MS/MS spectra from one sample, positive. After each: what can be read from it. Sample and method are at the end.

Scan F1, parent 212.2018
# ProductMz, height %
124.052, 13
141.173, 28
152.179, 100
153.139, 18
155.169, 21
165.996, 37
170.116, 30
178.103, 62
Best ion formula, uncertain: C13H26NO+. Some main peaks are unassigned, so the spectrum may be mixed. tR 10.7 min.

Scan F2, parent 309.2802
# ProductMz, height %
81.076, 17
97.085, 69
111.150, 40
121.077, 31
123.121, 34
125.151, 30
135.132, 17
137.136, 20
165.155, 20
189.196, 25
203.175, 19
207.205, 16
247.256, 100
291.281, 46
The ion is C20H37O2+. This scan alone may not settle the call. Some main peaks are unassigned, so the spectrum may be mixed. tR 10.8 min.

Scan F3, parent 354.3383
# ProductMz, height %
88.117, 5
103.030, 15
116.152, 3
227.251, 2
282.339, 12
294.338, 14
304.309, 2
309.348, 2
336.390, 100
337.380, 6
The ion is C22H44NO2+. This scan alone may not settle the call. Some main peaks are unassigned, so the spectrum may be mixed. tR 10.9 min.

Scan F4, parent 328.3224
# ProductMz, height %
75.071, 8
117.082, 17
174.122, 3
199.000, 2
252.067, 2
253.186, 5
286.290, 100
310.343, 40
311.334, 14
The ion is C20H42NO2+. Some main peaks are unassigned, so the spectrum may be mixed. tR 10.6 min.

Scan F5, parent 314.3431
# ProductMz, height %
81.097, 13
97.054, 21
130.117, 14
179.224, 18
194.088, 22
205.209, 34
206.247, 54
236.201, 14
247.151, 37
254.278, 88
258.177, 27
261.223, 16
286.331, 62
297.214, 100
Best ion formula, uncertain: C20H44NO+. This scan alone may not settle the call. Some main peaks are unassigned, so the spectrum may be mixed. tR 10.9 min.

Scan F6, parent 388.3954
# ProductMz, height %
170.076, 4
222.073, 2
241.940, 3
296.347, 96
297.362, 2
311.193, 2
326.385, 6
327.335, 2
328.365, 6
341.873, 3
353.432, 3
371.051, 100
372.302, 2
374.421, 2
The ion is C27H50N+. This scan alone may not settle the call. Some main peaks are unassigned, so the spectrum may be mixed. tR 11.3 min.

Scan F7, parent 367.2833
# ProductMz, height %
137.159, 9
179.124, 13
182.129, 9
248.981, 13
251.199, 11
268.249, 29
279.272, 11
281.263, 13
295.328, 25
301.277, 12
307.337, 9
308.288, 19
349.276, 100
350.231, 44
The ion is C20H40NaO4+. This ion alone may not settle the call. Some main peaks are unassigned, so the spectrum may be mixed. tR 10.5 min.

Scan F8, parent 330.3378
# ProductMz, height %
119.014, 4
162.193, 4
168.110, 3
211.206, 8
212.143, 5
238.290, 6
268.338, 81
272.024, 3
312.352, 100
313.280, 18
Best ion formula, uncertain: C20H44NO2+. Some main peaks are unassigned, so the spectrum may be mixed. tR 10.9 min.

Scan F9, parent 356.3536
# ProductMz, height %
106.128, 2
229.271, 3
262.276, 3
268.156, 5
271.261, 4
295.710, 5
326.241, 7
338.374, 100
The ion is C22H46NO2+. Some main peaks are unassigned, so the spectrum may be mixed. tR 11.0 min.

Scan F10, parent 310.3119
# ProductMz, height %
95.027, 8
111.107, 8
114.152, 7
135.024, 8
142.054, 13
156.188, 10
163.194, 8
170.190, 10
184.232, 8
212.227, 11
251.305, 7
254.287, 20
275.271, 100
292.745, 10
Best ion formula, uncertain: C20H40NO+. This scan alone may not settle the call. tR 11.3 min.

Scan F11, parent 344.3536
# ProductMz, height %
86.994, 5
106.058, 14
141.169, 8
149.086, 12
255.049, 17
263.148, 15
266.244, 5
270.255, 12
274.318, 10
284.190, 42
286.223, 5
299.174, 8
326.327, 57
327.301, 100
Best ion formula, uncertain: C21H46NO2+. Some main peaks are unassigned, so the spectrum may be mixed. tR 10.7 min.

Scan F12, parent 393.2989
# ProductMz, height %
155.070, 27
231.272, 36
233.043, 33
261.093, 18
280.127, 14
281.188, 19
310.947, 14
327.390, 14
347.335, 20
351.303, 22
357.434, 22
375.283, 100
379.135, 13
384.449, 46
Best ion formula, uncertain: C22H42NaO4+. This ion alone may not settle the call. Some main peaks are unassigned, so the spectrum may be mixed. tR 11.1 min.

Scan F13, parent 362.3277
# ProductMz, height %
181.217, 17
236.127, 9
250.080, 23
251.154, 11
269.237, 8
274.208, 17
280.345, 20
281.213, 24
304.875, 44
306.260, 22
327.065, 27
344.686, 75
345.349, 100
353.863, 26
Best ion formula, uncertain: C20H44NO4+. This scan alone may not settle the call. Some main peaks are unassigned, so the spectrum may be mixed. tR 10.6 min.

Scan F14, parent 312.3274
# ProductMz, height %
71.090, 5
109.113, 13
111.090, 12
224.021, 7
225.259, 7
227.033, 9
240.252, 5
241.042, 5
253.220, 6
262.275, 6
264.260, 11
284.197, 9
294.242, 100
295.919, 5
Best ion formula, uncertain: C20H42NO+. This scan alone may not settle the call. Some main peaks are unassigned, so the spectrum may be mixed. tR 11.2 min.

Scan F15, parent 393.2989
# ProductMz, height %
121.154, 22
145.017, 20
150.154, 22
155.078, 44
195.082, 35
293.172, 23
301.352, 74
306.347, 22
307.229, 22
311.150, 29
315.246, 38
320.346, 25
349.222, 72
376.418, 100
The ion is C22H42NaO4+. This ion alone may not settle the call. Some main peaks are unassigned, so the spectrum may be mixed. tR 10.8 min.

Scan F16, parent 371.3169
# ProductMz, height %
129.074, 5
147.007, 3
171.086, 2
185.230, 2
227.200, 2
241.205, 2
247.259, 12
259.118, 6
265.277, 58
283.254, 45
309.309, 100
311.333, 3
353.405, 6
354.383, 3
Best ion formula, uncertain: C22H43O4+. This scan alone may not settle the call. Some main peaks are unassigned, so the spectrum may be mixed. tR 10.8 min.

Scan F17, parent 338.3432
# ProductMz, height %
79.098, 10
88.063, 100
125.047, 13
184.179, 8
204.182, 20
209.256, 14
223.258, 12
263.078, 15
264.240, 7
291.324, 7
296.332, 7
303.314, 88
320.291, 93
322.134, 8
Best ion formula, uncertain: C22H44NO+. This scan alone may not settle the call. Some main peaks are unassigned, so the spectrum may be mixed. tR 10.7 min.

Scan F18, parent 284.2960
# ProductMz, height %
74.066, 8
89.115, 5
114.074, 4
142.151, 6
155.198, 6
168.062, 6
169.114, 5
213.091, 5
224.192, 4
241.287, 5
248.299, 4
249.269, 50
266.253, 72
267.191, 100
Best ion formula, uncertain: C18H38NO+. Some main peaks are unassigned, so the spectrum may be mixed. tR 11.0 min.

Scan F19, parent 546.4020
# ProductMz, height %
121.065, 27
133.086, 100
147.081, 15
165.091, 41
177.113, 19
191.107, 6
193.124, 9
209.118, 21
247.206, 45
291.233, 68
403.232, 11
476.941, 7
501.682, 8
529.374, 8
Tentatively CCCCCCCCCc1ccc(OCCOCCOCCOCCOCCOCCOCCO)cc1 or a related isomer (C29H52O8, [M+NH4]+). tR 10.8 min.
Assigned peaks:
- 121.065: C8H9O+
- 147.081: C10H11O+
- 165.091: C10H13O2+
- 191.107: C12H15O2+
- 193.124: C12H17O2+
- 209.118: C12H17O3+
- 247.206: C17H27O+
- 291.233: C19H31O2+
- 529.374: C29H53O8+
Candidates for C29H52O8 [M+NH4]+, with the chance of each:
- CCCCCCCCCc1ccc(OCCOCCOCCOCCOCCOCCOCCO)cc1: 21%
- CCCCCCC(C)(C)c1ccc(OCCOCCOCCOCCOCCOCCOCCO)cc1: 17%
- something else: 62%

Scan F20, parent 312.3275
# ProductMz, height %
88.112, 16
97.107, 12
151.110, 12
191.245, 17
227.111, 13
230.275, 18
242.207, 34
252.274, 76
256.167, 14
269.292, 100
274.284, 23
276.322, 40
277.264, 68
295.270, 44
Best ion formula, uncertain: C20H42NO+. This scan alone may not settle the call. Some main peaks are unassigned, so the spectrum may be mixed. tR 10.8 min.

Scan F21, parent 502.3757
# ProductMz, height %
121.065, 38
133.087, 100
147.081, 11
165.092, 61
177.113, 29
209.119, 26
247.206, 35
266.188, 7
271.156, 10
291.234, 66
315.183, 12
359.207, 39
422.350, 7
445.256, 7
Tentatively CCCCCCCCCc1ccc(OCCOCCOCCOCCOCCOCCO)cc1 or a related isomer (C27H48O7, [M+NH4]+). tR 10.6 min.
Assigned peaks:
- 121.065: C8H9O+
- 147.081: C10H11O+
- 165.092: C10H13O2+
- 209.119: C12H17O3+
- 247.206: C17H27O+
- 315.183: C16H27O6+
- 359.207: C18H31O7+
- 422.350: C22H48NO6+
Candidates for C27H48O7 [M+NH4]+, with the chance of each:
- CCCCCCCCCc1ccc(OCCOCCOCCOCCOCCOCCO)cc1: 37%
- CCCCCCC(C)(C)c1ccc(OCCOCCOCCOCCOCCOCCO)cc1: 29%
- CCC(C)CCC(CC)c1ccc(OCCOCCOCCOCCOCCOCCO)cc1: 4%
- something else: 30%

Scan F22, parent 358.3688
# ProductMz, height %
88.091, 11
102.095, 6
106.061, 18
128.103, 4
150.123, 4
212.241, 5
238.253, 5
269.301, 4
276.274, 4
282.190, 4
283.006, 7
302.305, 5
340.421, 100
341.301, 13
Best ion formula, uncertain: C22H48NO2+. This scan alone may not settle the call. tR 10.7 min.

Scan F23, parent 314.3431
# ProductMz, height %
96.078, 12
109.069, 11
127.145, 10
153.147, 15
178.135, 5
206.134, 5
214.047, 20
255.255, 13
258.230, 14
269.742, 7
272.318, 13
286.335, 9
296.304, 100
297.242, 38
Best ion formula, uncertain: C20H44NO+. This scan alone may not settle the call. Some main peaks are unassigned, so the spectrum may be mixed. tR 11.3 min.

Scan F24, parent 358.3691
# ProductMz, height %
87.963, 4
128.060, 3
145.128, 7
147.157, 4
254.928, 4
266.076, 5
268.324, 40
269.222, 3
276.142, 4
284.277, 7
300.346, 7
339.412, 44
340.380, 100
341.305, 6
Best ion formula, uncertain: C22H48NO2+. tR 11.2 min.

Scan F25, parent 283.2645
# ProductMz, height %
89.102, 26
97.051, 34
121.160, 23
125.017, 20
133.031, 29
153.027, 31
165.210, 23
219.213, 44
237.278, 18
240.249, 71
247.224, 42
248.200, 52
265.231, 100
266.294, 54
Best ion formula, uncertain: C18H35O2+. This scan alone may not settle the call. Some main peaks are unassigned, so the spectrum may be mixed. tR 10.5 min.

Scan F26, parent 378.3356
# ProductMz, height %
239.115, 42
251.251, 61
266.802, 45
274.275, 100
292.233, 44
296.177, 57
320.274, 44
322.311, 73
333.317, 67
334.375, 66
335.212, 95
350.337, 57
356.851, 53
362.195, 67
The ion is C22H45NNaO2+. This ion alone may not settle the call. Some main peaks are unassigned, so the spectrum may be mixed. tR 10.6 min.

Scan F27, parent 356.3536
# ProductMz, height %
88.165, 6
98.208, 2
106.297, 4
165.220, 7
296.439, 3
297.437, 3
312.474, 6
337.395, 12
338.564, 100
The ion is C22H46NO2+. Some main peaks are unassigned, so the spectrum may be mixed. tR 10.7 min.

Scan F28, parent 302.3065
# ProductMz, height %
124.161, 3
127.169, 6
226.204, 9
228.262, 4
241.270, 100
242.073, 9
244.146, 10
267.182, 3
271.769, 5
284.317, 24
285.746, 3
The ion is C18H40NO2+. Some main peaks are unassigned, so the spectrum may be mixed. tR 11.0 min.

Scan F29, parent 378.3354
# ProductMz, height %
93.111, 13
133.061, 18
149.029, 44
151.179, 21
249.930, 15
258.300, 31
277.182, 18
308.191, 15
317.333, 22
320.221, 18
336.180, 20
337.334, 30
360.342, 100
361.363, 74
The ion is C22H45NNaO2+. This ion alone may not settle the call. Some main peaks are unassigned, so the spectrum may be mixed. tR 11.1 min.

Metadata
Organism: Homo sapiens
Mass spectrometer: LTQ Orbitrap Velos
Study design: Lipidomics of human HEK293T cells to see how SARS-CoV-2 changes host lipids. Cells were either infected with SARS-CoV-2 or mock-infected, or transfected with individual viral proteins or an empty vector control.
Time: 48 h
Material: cells
Strain: HEK293T
Treatment: viral protein S plasmid
Title: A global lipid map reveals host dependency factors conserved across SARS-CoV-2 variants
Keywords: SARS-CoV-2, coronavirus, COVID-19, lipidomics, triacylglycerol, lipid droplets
